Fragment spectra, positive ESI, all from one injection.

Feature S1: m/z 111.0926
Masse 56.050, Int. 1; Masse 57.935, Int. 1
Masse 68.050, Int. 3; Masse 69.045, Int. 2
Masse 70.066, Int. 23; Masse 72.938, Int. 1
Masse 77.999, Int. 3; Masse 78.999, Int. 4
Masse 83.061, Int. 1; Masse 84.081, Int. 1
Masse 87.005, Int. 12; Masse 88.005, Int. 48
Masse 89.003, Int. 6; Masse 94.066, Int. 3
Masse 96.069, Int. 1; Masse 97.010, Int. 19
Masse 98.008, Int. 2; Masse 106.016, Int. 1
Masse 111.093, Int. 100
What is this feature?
Composition C6H11N2+; not identified further. A better scan would help confirm this. tR 62 s.

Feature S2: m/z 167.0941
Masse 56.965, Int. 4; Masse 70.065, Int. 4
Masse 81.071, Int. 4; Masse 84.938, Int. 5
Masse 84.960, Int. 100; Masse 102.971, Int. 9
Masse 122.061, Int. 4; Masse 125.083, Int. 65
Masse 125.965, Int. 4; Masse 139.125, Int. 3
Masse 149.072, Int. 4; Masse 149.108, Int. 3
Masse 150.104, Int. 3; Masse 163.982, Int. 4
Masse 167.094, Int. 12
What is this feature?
Ion formula probably C7H11N4O+. A better scan would help confirm this. tR 62 s.

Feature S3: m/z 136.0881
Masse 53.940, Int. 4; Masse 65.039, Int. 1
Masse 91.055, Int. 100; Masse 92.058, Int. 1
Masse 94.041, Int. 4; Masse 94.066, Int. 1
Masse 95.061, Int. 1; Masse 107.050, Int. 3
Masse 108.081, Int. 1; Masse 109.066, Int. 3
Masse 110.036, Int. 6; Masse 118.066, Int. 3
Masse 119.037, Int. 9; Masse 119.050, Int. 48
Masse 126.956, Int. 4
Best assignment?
Composition C7H10N3+; not identified further. A better scan would help confirm this. tR 63 s.

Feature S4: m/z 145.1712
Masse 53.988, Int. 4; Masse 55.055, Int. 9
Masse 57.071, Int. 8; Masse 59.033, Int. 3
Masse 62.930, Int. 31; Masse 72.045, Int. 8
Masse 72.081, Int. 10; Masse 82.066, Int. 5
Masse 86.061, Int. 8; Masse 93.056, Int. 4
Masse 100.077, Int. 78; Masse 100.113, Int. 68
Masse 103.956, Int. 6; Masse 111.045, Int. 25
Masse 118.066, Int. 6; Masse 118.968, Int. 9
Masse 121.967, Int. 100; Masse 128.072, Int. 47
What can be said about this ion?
Ion formula probably C8H21N2+. Some main peaks are unassigned, so the spectrum may be mixed. tR 63 s.

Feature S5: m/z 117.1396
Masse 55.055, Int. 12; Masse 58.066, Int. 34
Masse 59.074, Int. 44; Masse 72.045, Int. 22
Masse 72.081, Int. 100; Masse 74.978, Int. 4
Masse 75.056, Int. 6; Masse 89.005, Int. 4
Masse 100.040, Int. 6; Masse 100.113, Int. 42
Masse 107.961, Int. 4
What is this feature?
Likely formula C6H16N2 ([M+H]+, ion C6H17N2+). tR 63 s.
Chance of each structure for C6H16N2 [M+H]+: 1-N'-ethyl-2-methylpropane-1,1-diamine, CCNC(N)C(C)C, p=0.04 | N',N'-diethylethane-1,2-diamine, CCN(CC)CCN, p=0.03 | 4-(ethylamino)-n-butylamine, CCNCCCCN, p=0.03 | something else, p=0.90
Assigned peaks: 55.055 C4H7+ (loss of C2H10N2) | 58.066 C3H8N+ (loss of C3H9N) | 72.081 C4H10N+ (loss of C2H7N) | 100.113 C6H14N+ (loss of NH3)

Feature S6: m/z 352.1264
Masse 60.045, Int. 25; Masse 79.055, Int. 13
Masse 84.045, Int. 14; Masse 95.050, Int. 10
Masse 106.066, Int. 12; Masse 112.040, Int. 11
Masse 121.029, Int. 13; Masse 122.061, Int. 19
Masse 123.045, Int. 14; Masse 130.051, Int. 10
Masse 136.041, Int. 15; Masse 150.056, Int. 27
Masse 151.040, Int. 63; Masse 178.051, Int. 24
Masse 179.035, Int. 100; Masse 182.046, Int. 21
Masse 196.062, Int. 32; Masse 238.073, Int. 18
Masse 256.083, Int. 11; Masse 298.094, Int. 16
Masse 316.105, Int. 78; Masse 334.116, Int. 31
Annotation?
[M+H]+ of C13H21NO10; a weak lead is N-Acetyl-9-O-acetylneuraminic acid, CC(=O)NC1C(O)CC(O)(C(=O)O)OC1C(O)C(O)COC(C)=O or something close to it. tR 64 s.
Chance of each structure for C13H21NO10 [M+H]+: N-Acetyl-9-O-acetylneuraminic acid, CC(=O)NC1C(O)CC(O)(C(=O)O)OC1C(O)C(O)COC(C)=O, p=0.38 | 7-O-Acetyl-N-acetylneuraminic acid, CC(=O)NC1C(O)CC(O)(C(=O)O)OC1C(OC(C)=O)C(O)CO, p=0.07 | CC(=O)OCC(O)C(O)C1OC(O)(C(=O)O)CC(O)(C(C)=O)C1N, p=0.04 | CC(=O)NC1C(OC(C)=O)CC(O)(C(=O)O)OC1C(O)C(O)CO, p=0.04 | something else, p=0.47
Assigned peaks: 60.045 C2H6NO+ | 79.055 C6H7+ | 84.045 C4H6NO+ | 95.050 C6H7O+ | 106.066 C7H8N+ | 112.040 C5H6NO2+ | 121.029 C7H5O2+ | 122.061 C7H8NO+ | 123.045 C7H7O2+ | 130.051 C5H8NO3+ | 151.040 C8H7O3+ | 178.051 C9H8NO3+ | 179.035 C9H7O4+ | 182.046 C8H8NO4+ | 238.073 C11H12NO5+ | 256.083 C11H14NO6+ (loss of C2H8O4) | 298.094 C13H16NO7+ (loss of 3 H2O) | 316.105 C13H18NO8+ (loss of 2 H2O) | 334.116 C13H20NO9+ (loss of H2O)

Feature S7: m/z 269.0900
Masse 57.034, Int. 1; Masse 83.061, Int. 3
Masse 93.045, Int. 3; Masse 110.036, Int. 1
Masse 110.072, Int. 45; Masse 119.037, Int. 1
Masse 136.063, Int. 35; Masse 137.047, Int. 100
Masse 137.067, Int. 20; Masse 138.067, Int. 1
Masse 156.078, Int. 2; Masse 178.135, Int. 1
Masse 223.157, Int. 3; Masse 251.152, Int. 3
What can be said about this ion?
[M+H]+ of C10H12N4O5, probably Inosine, O=c1nc[nH]c2c1ncn2C1OC(CO)C(O)C1O. Class: Purine nucleosides. tR 65 s.
Chance of each structure for C10H12N4O5 [M+H]+: Inosine, O=c1nc[nH]c2c1ncn2C1OC(CO)C(O)C1O, p=0.85 | Allopurinol riboside, OCC1OC(n2ncc3c(O)ncnc32)C(O)C1O, p=0.07 | something else, p=0.08
Assigned peaks: 110.072 C5H8N3+ | 136.063 C7H8N2O+•

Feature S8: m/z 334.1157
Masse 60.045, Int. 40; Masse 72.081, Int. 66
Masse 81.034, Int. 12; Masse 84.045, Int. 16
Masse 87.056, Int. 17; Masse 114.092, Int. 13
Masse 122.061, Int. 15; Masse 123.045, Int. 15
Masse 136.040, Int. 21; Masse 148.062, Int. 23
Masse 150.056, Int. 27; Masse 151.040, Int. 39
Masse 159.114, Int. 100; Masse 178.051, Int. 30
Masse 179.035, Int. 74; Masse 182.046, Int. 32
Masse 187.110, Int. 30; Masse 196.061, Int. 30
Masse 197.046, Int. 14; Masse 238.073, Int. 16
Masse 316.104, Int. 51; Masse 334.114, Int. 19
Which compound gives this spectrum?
Ion formula probably C13H20NO9+. tR 66 s.
Chance of each structure: 5-N-Acetyl-9-O-acetyl-2-deoxy-2,3-didehydro-neuraminic acid, CC(=O)NC1C(O)C=C(C(=O)O)OC1C(O)C(O)COC(C)=O as [M+H]+, p=0.18 | N-Acetyl-9-O-acetylneuraminic acid, CC(=O)NC1C(O)CC(O)(C(=O)O)OC1C(O)C(O)COC(C)=O as [M+H-H2O]+, p=0.09 | CC(=O)NC1C(O)CC2(O)OC1C(C(O)COC(C)=O)OC2=O as [M+H]+, p=0.07 | C#CCC(=O)NC1C(O)CC(O)(C(=O)O)OC1C(O)C(O)CO as [M+H]+, p=0.04 | something else, p=0.62
Assigned peaks: 60.045 C2H6NO+ | 72.081 C4H10N+ | 81.034 C5H5O+ | 84.045 C4H6NO+ | 114.092 C6H12NO+ | 122.061 C7H8NO+ | 123.045 C7H7O2+ | 136.040 C7H6NO2+ | 150.056 C8H8NO2+ | 151.040 C8H7O3+ | 178.051 C9H8NO3+ | 179.035 C9H7O4+ | 182.046 C8H8NO4+ | 196.061 C9H10NO4+ | 197.046 C9H9O5+ | 316.104 C13H18NO8+ (loss of H2O) | 334.114 C13H20NO9+ (precursor)

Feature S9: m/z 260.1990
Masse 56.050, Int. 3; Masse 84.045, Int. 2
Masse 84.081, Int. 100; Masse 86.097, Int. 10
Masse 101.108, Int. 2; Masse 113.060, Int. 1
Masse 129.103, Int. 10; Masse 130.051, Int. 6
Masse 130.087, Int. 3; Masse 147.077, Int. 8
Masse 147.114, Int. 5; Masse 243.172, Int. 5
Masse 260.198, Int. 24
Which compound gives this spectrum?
[M+H]+ of C12H25N3O3; a weak lead is H-Lys-Leu-OH, CC(C)CC(NC(=O)C(N)CCCCN)C(=O)O or something close to it. Class: Carboxylic acids and derivatives. tR 67 s.
Chance of each structure for C12H25N3O3 [M+H]+: H-Lys-Leu-OH, CC(C)CC(NC(=O)C(N)CCCCN)C(=O)O, p=0.57 | Lysyl-Isoleucine, CCC(C)C(NC(=O)C(N)CCCCN)C(=O)O, p=0.04 | something else, p=0.39
Assigned peaks: 84.081 C5H10N+ | 86.097 C5H12N+ | 129.103 C6H13N2O+ | 130.051 C5H8NO3+ | 147.077 C5H11N2O3+ | 147.114 C6H15N2O2+ | 243.172 C12H23N2O3+ (loss of NH3) | 260.198 C12H26N3O3+ (precursor)

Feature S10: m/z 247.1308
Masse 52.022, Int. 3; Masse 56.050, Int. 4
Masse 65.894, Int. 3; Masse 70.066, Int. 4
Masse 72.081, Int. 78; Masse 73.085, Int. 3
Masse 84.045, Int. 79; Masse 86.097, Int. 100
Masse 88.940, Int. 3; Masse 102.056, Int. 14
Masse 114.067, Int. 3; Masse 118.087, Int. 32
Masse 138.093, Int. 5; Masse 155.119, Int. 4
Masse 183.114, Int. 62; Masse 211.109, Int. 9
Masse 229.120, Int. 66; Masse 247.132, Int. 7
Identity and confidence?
[M+H]+ of C10H18N2O5; a weak lead is H-glu-val-oh, CC(C)C(NC(=O)C(N)CCC(=O)O)C(=O)O or something close to it. tR 69 s.
Chance of each structure for C10H18N2O5 [M+H]+: H-glu-val-oh, CC(C)C(NC(=O)C(N)CCC(=O)O)C(=O)O, p=0.65 | gamma-glutamylvaline, CC(C)C(NC(=O)CCC(N)C(=O)O)C(=O)O, p=0.04 | something else, p=0.31
Assigned peaks: 72.081 C4H10N+ | 84.045 C4H6NO+ | 86.097 C5H12N+ | 102.056 C4H8NO2+ | 118.087 C5H12NO2+ | 138.093 C8H12NO+ | 183.114 C9H15N2O2+ (loss of CH2O2 + H2O) | 229.120 C10H17N2O4+ (loss of H2O) | 247.132 C10H19N2O5+ (precursor)

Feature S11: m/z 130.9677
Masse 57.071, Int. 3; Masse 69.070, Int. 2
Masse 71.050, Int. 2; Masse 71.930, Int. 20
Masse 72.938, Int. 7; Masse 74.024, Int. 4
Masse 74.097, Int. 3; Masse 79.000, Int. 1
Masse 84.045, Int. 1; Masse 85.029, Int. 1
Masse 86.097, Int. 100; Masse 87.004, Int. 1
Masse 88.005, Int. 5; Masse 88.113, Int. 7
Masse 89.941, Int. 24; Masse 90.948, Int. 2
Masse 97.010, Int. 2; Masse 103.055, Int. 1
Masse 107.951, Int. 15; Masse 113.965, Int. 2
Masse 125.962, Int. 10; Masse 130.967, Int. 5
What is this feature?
Likely iron adduct ion: FeC2H5NO2+. tR 73 s.

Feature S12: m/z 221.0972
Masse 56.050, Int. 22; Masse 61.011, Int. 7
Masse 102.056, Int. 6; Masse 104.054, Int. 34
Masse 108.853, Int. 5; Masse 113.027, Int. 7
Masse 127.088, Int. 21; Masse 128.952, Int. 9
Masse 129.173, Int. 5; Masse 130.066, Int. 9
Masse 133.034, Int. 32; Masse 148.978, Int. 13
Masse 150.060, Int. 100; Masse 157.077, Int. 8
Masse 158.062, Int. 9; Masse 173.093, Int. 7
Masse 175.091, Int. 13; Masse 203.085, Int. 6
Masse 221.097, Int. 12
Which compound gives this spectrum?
[M+H]+ of C8H16N2O3S; a weak lead is Alanyl-methionine, CSCCC(NC(=O)C(C)N)C(=O)O or something close to it. Class: Carboxylic acids and derivatives. tR 74 s.
Chance of each structure for C8H16N2O3S [M+H]+: Alanyl-methionine, CSCCC(NC(=O)C(C)N)C(=O)O, p=0.68 | something else, p=0.32
Assigned peaks: 56.050 C3H6N+ | 61.011 C2H5S+ | 102.056 C4H8NO2+ | 104.054 C4H10NS+ | 127.088 C6H11N2O+ (loss of C2H6O2S) | 150.060 C5H12NO2S+ (loss of C3H5NO) | 173.093 C7H13N2O3+ (loss of CH4S) | 175.091 C7H15N2OS+ (loss of CH2O2) | 203.085 C8H15N2O2S+ (loss of H2O) | 221.097 C8H17N2O3S+ (precursor)

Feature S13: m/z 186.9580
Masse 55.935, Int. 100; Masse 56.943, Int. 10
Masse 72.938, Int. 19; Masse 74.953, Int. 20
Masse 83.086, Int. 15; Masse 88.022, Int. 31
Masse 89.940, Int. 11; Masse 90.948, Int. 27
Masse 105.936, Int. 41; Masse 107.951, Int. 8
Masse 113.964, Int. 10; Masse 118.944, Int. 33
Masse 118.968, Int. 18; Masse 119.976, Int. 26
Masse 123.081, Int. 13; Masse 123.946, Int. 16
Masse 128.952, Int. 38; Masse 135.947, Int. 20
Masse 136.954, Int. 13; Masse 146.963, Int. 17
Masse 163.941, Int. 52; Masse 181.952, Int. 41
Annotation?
Likely inorganic or metal-containing ion. tR 76 s.

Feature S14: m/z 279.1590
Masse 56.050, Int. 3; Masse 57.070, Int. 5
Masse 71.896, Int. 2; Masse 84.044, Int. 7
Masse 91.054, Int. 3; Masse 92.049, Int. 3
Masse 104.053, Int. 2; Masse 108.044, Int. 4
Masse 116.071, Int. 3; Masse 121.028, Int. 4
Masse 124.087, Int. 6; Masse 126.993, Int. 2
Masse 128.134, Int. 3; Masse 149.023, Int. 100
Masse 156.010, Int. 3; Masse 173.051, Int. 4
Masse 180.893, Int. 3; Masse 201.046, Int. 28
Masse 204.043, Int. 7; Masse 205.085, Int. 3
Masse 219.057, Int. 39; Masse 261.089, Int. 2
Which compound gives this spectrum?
[M+H]+ of C16H22O4; probably Dibutyl phthalate, CCCCOC(=O)c1ccccc1C(=O)OCCCC or a near isomer. Class: Benzene and substituted derivatives. tR 78 s.
Chance of each structure for C16H22O4 [M+H]+: Dibutyl phthalate, CCCCOC(=O)c1ccccc1C(=O)OCCCC, p=0.75 | Diisobutyl phthalate, CC(C)COC(=O)c1ccccc1C(=O)OCC(C)C, p=0.06 | something else, p=0.19
Assigned peaks: 57.070 C4H9+ | 149.023 C8H5O3+

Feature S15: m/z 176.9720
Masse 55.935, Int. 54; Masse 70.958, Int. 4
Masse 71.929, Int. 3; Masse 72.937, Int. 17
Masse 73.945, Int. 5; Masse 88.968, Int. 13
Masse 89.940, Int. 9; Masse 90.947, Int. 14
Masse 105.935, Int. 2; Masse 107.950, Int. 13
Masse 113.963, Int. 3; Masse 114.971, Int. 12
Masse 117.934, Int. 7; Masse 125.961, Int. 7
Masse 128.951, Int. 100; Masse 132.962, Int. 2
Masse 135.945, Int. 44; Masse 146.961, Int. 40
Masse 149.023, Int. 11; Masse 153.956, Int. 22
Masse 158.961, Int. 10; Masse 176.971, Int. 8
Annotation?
Likely inorganic or metal-containing ion. tR 80 s.

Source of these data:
Sample origin: Mus musculus
MS platform: Q Exactive
Study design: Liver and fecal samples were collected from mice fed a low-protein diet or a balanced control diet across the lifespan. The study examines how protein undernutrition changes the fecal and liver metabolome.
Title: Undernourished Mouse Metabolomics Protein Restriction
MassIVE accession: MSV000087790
